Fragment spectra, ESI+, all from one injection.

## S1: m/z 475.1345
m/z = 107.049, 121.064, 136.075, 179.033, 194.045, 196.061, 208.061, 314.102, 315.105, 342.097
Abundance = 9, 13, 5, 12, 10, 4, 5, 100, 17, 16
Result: Fragments with one fitting formula: 121.064 C8H9O+, 107.049 C7H7O+. Retention 121 s.

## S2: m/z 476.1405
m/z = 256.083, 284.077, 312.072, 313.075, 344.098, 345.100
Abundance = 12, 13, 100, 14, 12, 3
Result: Neutral losses: C5H8O4 to 344.098. Retention 133 s.

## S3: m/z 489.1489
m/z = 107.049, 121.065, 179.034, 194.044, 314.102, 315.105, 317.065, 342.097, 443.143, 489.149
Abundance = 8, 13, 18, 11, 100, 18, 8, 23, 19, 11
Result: C23H25N2O10+; most likely C23H24N2O10 as [M+H]+. No structure assigned. Retention 128 s.
Peak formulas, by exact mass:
- 107.049 C7H7O+
- 121.065 C8H9O+
- 179.034 C9H7O4+
- 194.044 C9H8NO4+
- 314.102 C17H16NO5+ (C6H9NO5 lost)
- 317.065 C16H13O7+ (C7H12N2O3 lost)
- 342.097 C18H16NO6+ (C5H9NO4 lost)
- 443.143 C22H23N2O8+ (CH2O2 lost)
- 489.149 precursor

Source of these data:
Source given for the study: culture-fungus
Mass spectrometer: maXis
Medium: rice
Material: fungal culture extract on rice medium
Method: maXis QTOF LC-MS
Data set: Deep Sea Marine Fungus VLC Fractions
